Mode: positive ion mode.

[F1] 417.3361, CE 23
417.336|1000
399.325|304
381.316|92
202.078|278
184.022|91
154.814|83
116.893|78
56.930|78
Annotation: Tentative composition C27H45O3+. RT 223 s.

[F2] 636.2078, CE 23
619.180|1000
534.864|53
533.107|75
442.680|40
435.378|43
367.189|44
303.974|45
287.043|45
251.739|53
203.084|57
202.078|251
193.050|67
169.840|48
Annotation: Tentative composition C33H34NO12+. A better scan would help confirm this. RT 224 s.
Peak assignments: m/z 619.180 C33H31O12+ (loss of NH3) | m/z 533.107 C28H21O11+ (loss of C5H13NO) | m/z 203.084 C16H11+ | m/z 202.078 C16H10+• | m/z 193.050 C10H9O4+

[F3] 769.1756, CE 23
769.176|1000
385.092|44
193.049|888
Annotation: Tentative composition C40H33O16+. This ion alone may not settle the call. RT 224 s.
Peak assignments: m/z 769.176 precursor | m/z 385.092 C20H17O8+ | m/z 193.049 C10H9O4+

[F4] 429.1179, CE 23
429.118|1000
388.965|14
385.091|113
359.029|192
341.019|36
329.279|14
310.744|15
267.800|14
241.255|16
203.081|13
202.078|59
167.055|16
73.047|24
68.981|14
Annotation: Likely siloxane background ion. RT 224 s.

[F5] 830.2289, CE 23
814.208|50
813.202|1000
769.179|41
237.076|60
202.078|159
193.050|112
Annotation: Tentatively O=C1OCCOCCOC(=O)c2ccc(cc2)C(=O)OCCOC(=O)c2ccc(cc2)C(=O)OCCOC(=O)c2ccc(cc2)C(=O)OCCOC(=O)c2ccc1cc2 (C42H36O17, [M+NH4]+). RT 225 s.
Peak assignments: m/z 813.202 C42H37O17+ (loss of NH3) | m/z 237.076 C12H13O5+ | m/z 202.078 C16H10+• | m/z 193.050 C10H9O4+
Structure candidates for C42H36O17 [M+NH4]+, most likely first: 0.53 O=C1OCCOCCOC(=O)c2ccc(cc2)C(=O)OCCOC(=O)c2ccc(cc2)C(=O)OCCOC(=O)c2ccc(cc2)C(=O)OCCOC(=O)c2ccc1cc2 | 0.47 other

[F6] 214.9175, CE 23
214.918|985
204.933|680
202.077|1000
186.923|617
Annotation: Tentative composition C5HClNaO4S+. A better scan would help confirm this. RT 226 s.

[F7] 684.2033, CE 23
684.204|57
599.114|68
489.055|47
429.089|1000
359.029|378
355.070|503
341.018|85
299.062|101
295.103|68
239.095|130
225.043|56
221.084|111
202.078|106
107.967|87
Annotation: Likely siloxane background ion. RT 226 s.

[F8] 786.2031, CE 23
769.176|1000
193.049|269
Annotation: Likely O=C1OCCOC(=O)c2ccc(cc2)C(=O)OCCOC(=O)c2ccc(cc2)C(=O)OCCOC(=O)c2ccc(cc2)C(=O)OCCOC(=O)c2ccc1cc2 (C40H32O16, [M+NH4]+). RT 227 s.
Peak assignments: m/z 769.176 C40H33O16+ (loss of NH3) | m/z 193.049 C10H9O4+
Structure candidates for C40H32O16 [M+NH4]+, most likely first: 0.72 O=C1OCCOC(=O)c2ccc(cc2)C(=O)OCCOC(=O)c2ccc(cc2)C(=O)OCCOC(=O)c2ccc(cc2)C(=O)OCCOC(=O)c2ccc1cc2 | 0.28 other

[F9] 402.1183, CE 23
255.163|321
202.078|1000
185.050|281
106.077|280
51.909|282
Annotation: Tentative composition C20H20NO8+. This ion alone may not settle the call. RT 227 s.
Peak assignments: m/z 202.078 C16H10+• | m/z 106.077 C8H10+•

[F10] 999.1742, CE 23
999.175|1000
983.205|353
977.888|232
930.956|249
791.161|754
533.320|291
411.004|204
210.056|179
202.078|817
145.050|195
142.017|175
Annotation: Likely O=C1OCCOC(=O)c2ccc(cc2)C(=O)OCCOC(=O)c2ccc(cc2)C(=O)OCCOC(=O)c2ccc(cc2)C(=O)OCCOC(=O)c2ccc(cc2)C(=O)OCCOC(=O)c2ccc1cc2 (C50H40O20, [M+K]+). This ion alone may not settle the call. RT 227 s.
Peak assignments: m/z 999.175 precursor | m/z 791.161 C42H31O16+ | m/z 202.078 C16H10+• | m/z 145.050 C6H9O4+ | m/z 142.017 C8H7K+•

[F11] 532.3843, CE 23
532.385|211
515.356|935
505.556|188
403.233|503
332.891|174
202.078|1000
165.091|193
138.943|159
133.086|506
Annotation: Tentatively CC(C)(C)CC(C)(C)c1ccc(OCCOCCOCCOCCOCCOCCOCCO)cc1 (C28H50O8, [M+NH4]+). Likely class: Benzene and substituted derivatives. RT 228 s.
Peak assignments: m/z 532.385 precursor | m/z 403.233 C20H35O8+ (loss of C8H19N) | m/z 202.078 C16H10+• | m/z 165.091 C10H13O2+
Structure candidates for C28H50O8 [M+NH4]+, most likely first: 0.66 CC(C)(C)CC(C)(C)c1ccc(OCCOCCOCCOCCOCCOCCOCCO)cc1 | 0.04 CCCCCC(C)(C)c1ccc(OCCOCCOCCOCCOCCOCCOCCO)cc1 | 0.30 other

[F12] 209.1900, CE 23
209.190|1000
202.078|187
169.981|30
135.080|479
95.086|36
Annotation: Composition C14H25O+; not identified further. A better scan would help confirm this. The spectrum may be mixed. RT 229 s.

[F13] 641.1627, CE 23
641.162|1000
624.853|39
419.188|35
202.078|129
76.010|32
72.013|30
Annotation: Tentative composition C33H30NaO12+. This ion alone may not settle the call. RT 229 s.

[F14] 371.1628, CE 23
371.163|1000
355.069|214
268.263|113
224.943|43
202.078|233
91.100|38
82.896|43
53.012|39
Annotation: Likely siloxane background ion. A better scan would help confirm this. RT 229 s.

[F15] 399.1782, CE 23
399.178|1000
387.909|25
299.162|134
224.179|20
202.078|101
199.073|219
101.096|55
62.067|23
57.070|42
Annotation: Tentative composition C21H28NaO6+. A better scan would help confirm this. The spectrum may be mixed. RT 230 s.
Peak assignments: m/z 399.178 precursor | m/z 299.162 C17H24NaO3+ (loss of C4H4O3) | m/z 202.078 C16H10+• | m/z 199.073 C11H12NaO2+ | m/z 101.096 C6H13O+ | m/z 57.070 C4H9+

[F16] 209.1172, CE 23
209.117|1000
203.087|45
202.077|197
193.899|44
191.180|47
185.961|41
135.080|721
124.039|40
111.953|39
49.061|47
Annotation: Tentative composition C12H17O3+. The spectrum may be mixed. RT 230 s.
Peak assignments: m/z 209.117 precursor | m/z 135.080 C9H11O+ (loss of C3H6O2)

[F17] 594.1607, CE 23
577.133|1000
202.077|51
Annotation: Tentative composition C30H28NO12+. RT 230 s.
Peak assignments: m/z 577.133 C30H25O12+ (loss of NH3)

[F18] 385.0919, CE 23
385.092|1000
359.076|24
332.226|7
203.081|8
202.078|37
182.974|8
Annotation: Tentatively O=C1OCCOC(=O)c2ccc(cc2)C(=O)OCCOC(=O)c2ccc1cc2 (C20H16O8, [M+H]+). A better scan would help confirm this. RT 230 s.
Peak assignments: m/z 385.092 precursor | m/z 359.076 C18H15O8+ (loss of C2H2) | m/z 202.078 C16H10+•
Structure candidates for C20H16O8 [M+H]+, most likely first: 0.57 O=C1OCCOC(=O)c2ccc(cc2)C(=O)OCCOC(=O)c2ccc1cc2 | 0.03 O=C1OCCOC(=O)c2cccc(c2)C(=O)OCCOC(=O)c2cccc1c2 | 0.40 other

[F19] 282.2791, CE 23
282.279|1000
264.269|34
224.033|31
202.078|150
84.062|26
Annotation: Tentative composition C18H36NO+. The spectrum may be mixed. RT 231 s.

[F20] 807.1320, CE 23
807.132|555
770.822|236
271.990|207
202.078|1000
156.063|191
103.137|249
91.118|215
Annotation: Tentative composition C40H32KO16+. This ion alone may not settle the call. RT 231 s.

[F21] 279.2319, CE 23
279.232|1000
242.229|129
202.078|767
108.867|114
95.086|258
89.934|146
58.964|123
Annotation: Composition C18H31O2+; not identified further. A better scan would help confirm this. The spectrum may be mixed. RT 231 s.

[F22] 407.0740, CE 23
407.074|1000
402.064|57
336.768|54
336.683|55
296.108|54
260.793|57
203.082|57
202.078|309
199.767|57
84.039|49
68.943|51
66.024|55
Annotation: Tentative composition C20H16NaO8+. This ion alone may not settle the call. RT 232 s.

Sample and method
Species: Homo sapiens
Acquired on: Thermo Orbitrap Exploris 240
Sample metadata: treatment: HCMV infection (TB40/E-GFP); time: 24 hours post infection; strain: HFF-hTERT fibroblasts; material: cultured fibroblast cells; chromatography: Reversed phase; Phenomenex Kinetex C18 (100 x 2.1mm,2.6um)
Study: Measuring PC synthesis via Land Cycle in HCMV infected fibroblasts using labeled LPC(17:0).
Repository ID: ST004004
